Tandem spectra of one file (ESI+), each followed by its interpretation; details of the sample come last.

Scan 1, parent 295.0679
# above 33% of base peak
159.028 [C5H4N4NaO+ loss of C5H4N4O]
# 8-33%
123.044	135.120	137.019	167.014	178.961	184.966	193.022	195.002	195.039	202.979	206.049	247.255	252.091
Call: Tentative composition C10H8N8NaO2+. This ion alone may not settle the call. Retention time: 0.3 min.

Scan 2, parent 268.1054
# above 33% of base peak
136.061 [C5H6N5+ loss of C5H8O4]	268.106 [precursor]
# 8-33%
95.089	119.033	119.084	122.073	123.079	126.018 [C5H4NO3+ loss of C5H10N4O]	137.045 [C5H5N4O+ loss of C5H9NO3]	146.108	208.053	209.137	221.097	225.986
Call: Tentative composition C10H14N5O4+. Retention time: 0.5 min.
Candidates for C10H13N5O4 [M+H]+, with the chance of each: Adenosine, Nc1ncnc2c1ncn2C1OC(CO)C(O)C1O 21%; other 79%

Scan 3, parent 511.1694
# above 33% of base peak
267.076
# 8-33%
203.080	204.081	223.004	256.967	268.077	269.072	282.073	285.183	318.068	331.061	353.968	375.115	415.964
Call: Tentative composition C20H32N4NaO6S2+. This scan alone may not settle the call. Retention time: 0.6 min.

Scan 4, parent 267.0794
# above 33% of base peak
267.077 [precursor]
# 8-33%
203.078 [C9H12N2NaO2+ loss of CH4OS]
# below 8%
157.100	167.006	176.054 [C10H10NS+ loss of H6NNaO3]	185.985	188.054	204.082	205.090	221.088 [C9H14N2NaO3+ loss of CH2S]	224.073 [C9H15NNaO2S+ loss of HNCO]	235.076	242.081	250.035
Call: Tentative composition C10H16N2NaO3S+. This scan alone may not settle the call. Retention time: 0.7 min.
Candidates for C10H16N2O3S [M+Na]+, with the chance of each: Cyclo(L-Pro-OMet), C[S+]([O-])CCC1NC(=O)C2CCCN2C1=O 26%; other 74%

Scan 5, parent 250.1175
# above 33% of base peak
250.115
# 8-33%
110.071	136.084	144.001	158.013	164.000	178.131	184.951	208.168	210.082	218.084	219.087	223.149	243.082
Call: The ion is C10H17N3NaO3+. This ion alone may not settle the call. Retention time: 0.9 min.

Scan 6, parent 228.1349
# above 33% of base peak
211.107 [C10H15N2O3+ loss of NH3]
# 8-33%
113.108 [C6H13N2+ loss of C4H5NO3]	141.102 [C7H13N2O+ loss of C3H5NO2]	169.097 [C8H13N2O2+ loss of C2H5NO]	212.110
# below 8%
96.079	114.111	142.102	145.927	145.934	181.093	204.965	213.109	228.132 [precursor]
Call: Likely formula C10H17N3O3 ([M+H]+, ion C10H18N3O3+). Retention time: 0.9 min.
Candidates for C10H17N3O3 [M+H]+, with the chance of each: Cordycedipeptide A, CCC(C)C1NC(=O)C(CC(N)=O)NC1=O 13%; CC(C)CC1NC(=O)C(CC(N)=O)NC1=O 4%; other 83%

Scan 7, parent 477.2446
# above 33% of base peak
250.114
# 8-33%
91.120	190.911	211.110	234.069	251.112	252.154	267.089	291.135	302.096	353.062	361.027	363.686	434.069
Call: Likely formula C10H17N3O3 ([2M+Na]+, ion C20H34N6NaO6+). Class: Carboxylic acids and derivatives. This ion alone may not settle the call. Retention time: 0.9 min.

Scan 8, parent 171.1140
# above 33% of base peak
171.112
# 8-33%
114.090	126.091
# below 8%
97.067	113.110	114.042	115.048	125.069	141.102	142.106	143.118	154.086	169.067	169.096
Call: Likely formula C8H14N2O2 ([M+H]+, ion C8H15N2O2+). Retention time: 1.4 min.

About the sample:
Sample origin: Streptococcus infantis
MS platform: maXis
Preparation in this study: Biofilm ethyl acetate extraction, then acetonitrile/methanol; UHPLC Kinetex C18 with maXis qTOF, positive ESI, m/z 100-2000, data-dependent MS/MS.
This injection: material: biofilm extract
Data set: LCMS data from oral isolates during in vitro metabolism of sugar and lactate
Keywords: oral bacteria
MassIVE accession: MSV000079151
